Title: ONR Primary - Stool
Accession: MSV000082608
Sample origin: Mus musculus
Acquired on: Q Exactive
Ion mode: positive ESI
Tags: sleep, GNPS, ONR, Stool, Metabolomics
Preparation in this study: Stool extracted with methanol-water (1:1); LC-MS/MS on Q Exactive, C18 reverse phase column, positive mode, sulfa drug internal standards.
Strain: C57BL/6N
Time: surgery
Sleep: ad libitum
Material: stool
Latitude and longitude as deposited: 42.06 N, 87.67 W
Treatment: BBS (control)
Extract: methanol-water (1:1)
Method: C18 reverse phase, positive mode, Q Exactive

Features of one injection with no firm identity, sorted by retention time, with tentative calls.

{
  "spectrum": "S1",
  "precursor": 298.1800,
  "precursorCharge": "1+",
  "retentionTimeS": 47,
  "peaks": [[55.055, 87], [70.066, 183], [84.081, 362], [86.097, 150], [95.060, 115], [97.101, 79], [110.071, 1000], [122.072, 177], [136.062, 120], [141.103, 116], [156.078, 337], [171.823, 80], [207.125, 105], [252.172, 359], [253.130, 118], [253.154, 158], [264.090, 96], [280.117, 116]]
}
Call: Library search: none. No confident formula. By mass alone: 136.062 C5H6N5+, 122.072 C6H8N3+, 110.071 C5H8N3+, 97.101 C7H13+, 95.060 C5H7N2+, 86.097 C5H12N+, 84.081 C5H10N+, 70.066 C4H8N+.

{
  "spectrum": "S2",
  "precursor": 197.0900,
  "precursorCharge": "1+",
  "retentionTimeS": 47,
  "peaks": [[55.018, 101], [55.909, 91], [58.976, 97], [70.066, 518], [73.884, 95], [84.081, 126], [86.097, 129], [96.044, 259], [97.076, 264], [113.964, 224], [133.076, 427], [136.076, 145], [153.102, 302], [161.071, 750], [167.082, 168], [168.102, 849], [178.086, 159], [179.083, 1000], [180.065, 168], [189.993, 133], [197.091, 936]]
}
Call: C9H13N2O3+; most likely C9H12N2O3 as [M+H]+. No structure assigned. (p = 0.83).
Assigned peaks: 55.018: C3H3O+; 70.066: C4H8N+; 84.081: C5H10N+; 96.044: C5H6NO+; 97.076: C5H9N2+; 133.076: C8H9N2+; 136.076: C8H10NO+; 153.102: C8H13N2O+; 161.071: C9H9N2O+; 167.082: C8H11N2O2+; 180.065: C9H10NO3+; 197.091: precursor

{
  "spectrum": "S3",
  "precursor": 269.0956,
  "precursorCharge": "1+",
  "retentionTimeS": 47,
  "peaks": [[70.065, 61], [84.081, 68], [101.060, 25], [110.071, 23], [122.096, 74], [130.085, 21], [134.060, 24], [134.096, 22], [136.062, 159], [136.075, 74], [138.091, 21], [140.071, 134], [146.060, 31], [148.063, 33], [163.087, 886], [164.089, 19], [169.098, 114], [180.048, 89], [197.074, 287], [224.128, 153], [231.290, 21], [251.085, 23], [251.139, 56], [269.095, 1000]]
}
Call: Ion formula probably C12H17N2O3S+. This scan alone may not settle the call. (p = 0.69).
Assigned peaks: 70.065: C4H8N+; 84.081: C5H10N+; 122.096: C8H12N+; 136.075: C8H10NO+; 140.071: C7H10NO2+; 163.087: C9H11N2O+; 169.098: C8H13N2O2+; 180.048: C9H10NOS+; 197.074: C9H13N2OS+; 269.095: precursor

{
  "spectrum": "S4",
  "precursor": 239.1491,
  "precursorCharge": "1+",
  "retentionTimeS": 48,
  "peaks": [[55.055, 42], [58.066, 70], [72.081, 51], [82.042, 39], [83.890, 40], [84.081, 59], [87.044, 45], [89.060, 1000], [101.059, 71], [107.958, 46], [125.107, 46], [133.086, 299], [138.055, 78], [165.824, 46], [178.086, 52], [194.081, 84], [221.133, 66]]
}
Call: Likely pentaethylene glycol, OCCOCCOCCOCCOCCO or a close isomer (C10H22O6, [M+H]+). (p = 0.70).
Assigned peaks: 55.055: C4H7+; 87.044: C4H7O2+; 89.060: C4H9O2+; 101.059: C5H9O2+; 133.086: C6H13O3+
Possible structures for C10H22O6 [M+H]+ (probability): pentaethylene glycol, OCCOCCOCCOCCOCCO 44%; something else 56%

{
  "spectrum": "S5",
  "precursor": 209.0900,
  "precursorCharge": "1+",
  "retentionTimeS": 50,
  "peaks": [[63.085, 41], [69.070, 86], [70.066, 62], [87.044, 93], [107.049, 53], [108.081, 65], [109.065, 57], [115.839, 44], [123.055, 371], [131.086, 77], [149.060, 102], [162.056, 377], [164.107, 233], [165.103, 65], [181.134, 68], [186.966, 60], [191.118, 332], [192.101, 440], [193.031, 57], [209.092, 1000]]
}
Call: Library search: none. No confident formula. By mass alone: 123.055 C6H7N2O+, 109.065 C7H9O+, 108.081 C7H10N+, 107.049 C7H7O+, 87.044 C4H7O2+, 70.066 C4H8N+, 69.070 C5H9+.

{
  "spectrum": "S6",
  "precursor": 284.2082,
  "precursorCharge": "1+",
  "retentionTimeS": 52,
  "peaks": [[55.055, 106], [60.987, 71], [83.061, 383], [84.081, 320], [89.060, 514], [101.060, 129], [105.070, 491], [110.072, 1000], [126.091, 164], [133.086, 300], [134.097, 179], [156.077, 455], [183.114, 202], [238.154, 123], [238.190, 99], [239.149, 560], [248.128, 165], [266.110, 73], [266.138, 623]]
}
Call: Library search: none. No confident formula. By mass alone: 110.072 C5H8N3+, 105.070 C8H9+, 84.081 C5H10N+, 83.061 C4H7N2+, 55.055 C4H7+.

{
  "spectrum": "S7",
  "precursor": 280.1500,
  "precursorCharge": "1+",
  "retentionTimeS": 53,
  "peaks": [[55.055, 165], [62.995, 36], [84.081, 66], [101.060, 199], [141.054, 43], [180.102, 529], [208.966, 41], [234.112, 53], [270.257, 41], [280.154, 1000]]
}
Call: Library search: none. No confident formula. By mass alone: 101.060 C5H9O2+, 84.081 C5H10N+, 55.055 C4H7+.

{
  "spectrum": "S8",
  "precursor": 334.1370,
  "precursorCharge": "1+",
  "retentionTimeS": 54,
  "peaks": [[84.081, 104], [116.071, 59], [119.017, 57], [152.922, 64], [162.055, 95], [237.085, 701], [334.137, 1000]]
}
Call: Ion formula probably C14H21N3NaO5+. (p = 0.86).
Assigned peaks: 84.081: C5H10N+; 116.071: C5H10NO2+; 162.055: C9H8NO2+; 237.085: C9H14N2NaO4+; 334.137: precursor
Possible structures for C14H21N3O5 [M+Na]+ (probability): CC(=O)N1CCCC1C(=O)NCC(=O)N1CCCC1C(=O)O 17%; CC(NC(=O)C1CCCN1C(=O)C1CCCN1C=O)C(=O)O (in silico) 3%; something else 80%
